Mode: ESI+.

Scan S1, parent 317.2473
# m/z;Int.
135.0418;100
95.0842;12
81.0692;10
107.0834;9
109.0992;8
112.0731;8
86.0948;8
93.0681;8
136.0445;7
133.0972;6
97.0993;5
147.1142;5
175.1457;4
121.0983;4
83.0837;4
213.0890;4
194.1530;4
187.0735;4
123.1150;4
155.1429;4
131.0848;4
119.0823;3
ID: Ion formula C21H33O2+; adduct and structure open. This scan alone may not settle the call. Estimated probability 0.91. It comes off at 5.3 min.

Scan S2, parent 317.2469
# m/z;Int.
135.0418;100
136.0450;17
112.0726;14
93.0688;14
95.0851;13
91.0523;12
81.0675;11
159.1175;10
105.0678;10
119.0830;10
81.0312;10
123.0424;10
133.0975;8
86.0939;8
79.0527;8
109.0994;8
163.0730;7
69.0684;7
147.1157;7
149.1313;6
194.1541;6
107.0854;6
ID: Main product ions: 135.0418 C8H7O2+, 119.0830 C9H11+, 105.0678 C8H9+, 95.0851 C7H11+, 93.0688 C7H9+, 91.0523 C7H7+. Tentative composition C21H33O2+. Estimated probability 0.60. It comes off at 5.4 min.
Chance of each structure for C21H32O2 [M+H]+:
  5-tetradec-1-enyl-1,3-benzodioxole, CCCCCCCCCCCCC=Cc1ccc2c(c1)OCO2 (0.30)
  not listed (0.70)

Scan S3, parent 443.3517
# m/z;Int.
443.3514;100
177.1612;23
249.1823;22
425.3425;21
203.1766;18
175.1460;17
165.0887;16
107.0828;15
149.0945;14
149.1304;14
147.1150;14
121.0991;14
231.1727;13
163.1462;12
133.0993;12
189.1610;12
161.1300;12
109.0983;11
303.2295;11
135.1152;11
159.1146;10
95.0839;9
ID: Fragments with one fitting formula: 163.1462 C12H19+, 149.1304 C11H17+, 147.1150 C11H15+. It comes off at 5.5 min.

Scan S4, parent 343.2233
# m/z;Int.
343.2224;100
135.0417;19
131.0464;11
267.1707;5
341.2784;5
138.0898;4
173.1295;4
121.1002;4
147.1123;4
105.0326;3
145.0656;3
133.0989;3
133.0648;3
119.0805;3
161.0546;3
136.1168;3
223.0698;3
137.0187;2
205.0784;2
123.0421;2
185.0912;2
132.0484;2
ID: Tentative composition C22H31O3+. This scan alone may not settle the call. It comes off at 5.7 min.

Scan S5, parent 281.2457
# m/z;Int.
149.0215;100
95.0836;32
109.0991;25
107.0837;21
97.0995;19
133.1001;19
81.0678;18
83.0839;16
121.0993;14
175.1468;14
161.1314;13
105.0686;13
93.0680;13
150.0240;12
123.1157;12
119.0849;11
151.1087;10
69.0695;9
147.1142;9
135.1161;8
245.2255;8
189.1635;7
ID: Peaks explained: 109.0991 C8H13+, 95.0836 C7H11+. Ion formula C18H33O2+; adduct and structure open. Estimated probability 0.98. It comes off at 5.8 min.

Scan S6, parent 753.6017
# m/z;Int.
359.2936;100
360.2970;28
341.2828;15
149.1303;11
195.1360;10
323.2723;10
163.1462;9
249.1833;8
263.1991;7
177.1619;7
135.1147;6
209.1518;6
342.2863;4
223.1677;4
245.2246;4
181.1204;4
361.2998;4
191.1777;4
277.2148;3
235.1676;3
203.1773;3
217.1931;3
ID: Peaks explained: 341.2828 C24H37O+, 149.1303 C11H17+. Ion formula C48H81O6+; adduct and structure open. It comes off at 5.8 min.

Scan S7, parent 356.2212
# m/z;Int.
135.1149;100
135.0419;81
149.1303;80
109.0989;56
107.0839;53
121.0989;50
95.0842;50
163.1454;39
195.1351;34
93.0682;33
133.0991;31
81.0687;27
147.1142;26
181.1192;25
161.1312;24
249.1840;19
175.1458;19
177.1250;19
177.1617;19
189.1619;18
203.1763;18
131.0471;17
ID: Fragments: 149.1303 C11H17+, 135.1149 C10H15+, 135.0419 C8H7O2+. Tentative composition C22H30NO3+. Estimated probability 0.88. It comes off at 5.8 min.

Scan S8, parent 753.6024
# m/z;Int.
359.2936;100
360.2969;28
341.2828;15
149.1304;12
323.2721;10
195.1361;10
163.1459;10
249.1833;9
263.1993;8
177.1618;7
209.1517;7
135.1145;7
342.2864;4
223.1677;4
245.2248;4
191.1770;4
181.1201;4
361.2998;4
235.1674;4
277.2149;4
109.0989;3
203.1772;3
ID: Fragment formulas: 341.2828 C24H37O+, 323.2721 C24H35+, 149.1304 C11H17+. Ion formula C48H81O6+; adduct and structure open. It comes off at 5.8 min.

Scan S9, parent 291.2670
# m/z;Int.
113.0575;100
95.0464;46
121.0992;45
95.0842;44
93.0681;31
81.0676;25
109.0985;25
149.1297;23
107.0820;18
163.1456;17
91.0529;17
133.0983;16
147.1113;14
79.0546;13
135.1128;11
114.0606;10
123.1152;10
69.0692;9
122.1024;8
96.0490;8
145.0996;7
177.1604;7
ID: Peaks explained: 121.0992 C9H13+, 95.0842 C7H11+. Ion formula C20H35O+; adduct and structure open. Some main peaks are unassigned, so the spectrum may be mixed. It comes off at 6.0 min.

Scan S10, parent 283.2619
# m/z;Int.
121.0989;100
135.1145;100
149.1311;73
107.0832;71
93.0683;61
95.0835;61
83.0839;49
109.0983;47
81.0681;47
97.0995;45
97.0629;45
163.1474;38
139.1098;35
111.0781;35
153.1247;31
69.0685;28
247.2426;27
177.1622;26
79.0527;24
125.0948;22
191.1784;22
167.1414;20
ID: Fragment formulas: 149.1311 C11H17+, 135.1145 C10H15+, 121.0989 C9H13+, 107.0832 C8H11+. Ion C18H35O2+, likely [M+H]+ of C18H34O2; structure open. Class: Fatty Acyls. Estimated probability 0.86. It comes off at 6.0 min.

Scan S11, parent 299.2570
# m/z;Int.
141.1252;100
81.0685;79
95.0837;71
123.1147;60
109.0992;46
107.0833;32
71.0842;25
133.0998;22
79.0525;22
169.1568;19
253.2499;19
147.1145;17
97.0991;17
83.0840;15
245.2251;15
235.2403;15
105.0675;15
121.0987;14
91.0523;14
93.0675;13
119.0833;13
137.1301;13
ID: Losses from the precursor: CH2O2 to 253.2499, 3 H2O to 245.2251, CH2O2 + H2O to 235.2403. [M+H]+ of C18H34O3; best candidate, uncertain: 10-Oxooctadecanoic acid, CCCCCCCCC(=O)CCCCCCCCC(=O)O. Estimated probability 0.65. It comes off at 6.1 min.
Chance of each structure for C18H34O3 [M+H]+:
  10-Oxooctadecanoic acid, CCCCCCCCC(=O)CCCCCCCCC(=O)O (0.65)
  not listed (0.35)

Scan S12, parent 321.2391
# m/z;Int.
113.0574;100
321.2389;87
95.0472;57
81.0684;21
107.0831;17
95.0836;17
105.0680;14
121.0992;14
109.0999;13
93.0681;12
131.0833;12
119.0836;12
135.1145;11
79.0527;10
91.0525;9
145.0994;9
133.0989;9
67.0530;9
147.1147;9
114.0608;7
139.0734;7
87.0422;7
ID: [M+Na]+ of C18H34O3; best candidate, uncertain: 10-Oxooctadecanoic acid, CCCCCCCCC(=O)CCCCCCCCC(=O)O. This ion alone may not settle the call. Estimated probability 0.59. It comes off at 6.1 min.

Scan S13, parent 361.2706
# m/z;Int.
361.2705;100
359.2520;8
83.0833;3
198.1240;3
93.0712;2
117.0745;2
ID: Ion formula C21H38NaO3+; adduct and structure open. This ion alone may not settle the call. It comes off at 6.3 min.

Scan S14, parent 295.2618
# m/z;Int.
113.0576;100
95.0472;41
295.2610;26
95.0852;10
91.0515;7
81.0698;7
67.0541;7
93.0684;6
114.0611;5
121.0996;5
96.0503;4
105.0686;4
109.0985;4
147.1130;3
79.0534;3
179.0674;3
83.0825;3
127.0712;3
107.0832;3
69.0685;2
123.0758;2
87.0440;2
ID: Fragment formulas: 113.0576 C6H9O2+, 95.0852 C7H11+, 95.0472 C6H7O+. Ion C19H35O2+, likely [M+H]+ of C19H34O2; structure open. Estimated probability 0.72. It comes off at 6.3 min.

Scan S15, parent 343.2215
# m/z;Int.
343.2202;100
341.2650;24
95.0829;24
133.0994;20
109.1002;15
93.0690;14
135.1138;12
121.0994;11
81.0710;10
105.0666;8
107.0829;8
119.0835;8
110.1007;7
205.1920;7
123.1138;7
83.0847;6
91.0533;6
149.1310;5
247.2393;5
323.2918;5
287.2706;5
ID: Tentative composition C20H32NaO3+. This ion alone may not settle the call. Estimated probability 0.58. It comes off at 6.3 min.

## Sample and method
Organism: Homo sapiens
Instrument: maXis
Method: positive polarity, maXis Q-TOF
Material: homogenized human fecal material
Title: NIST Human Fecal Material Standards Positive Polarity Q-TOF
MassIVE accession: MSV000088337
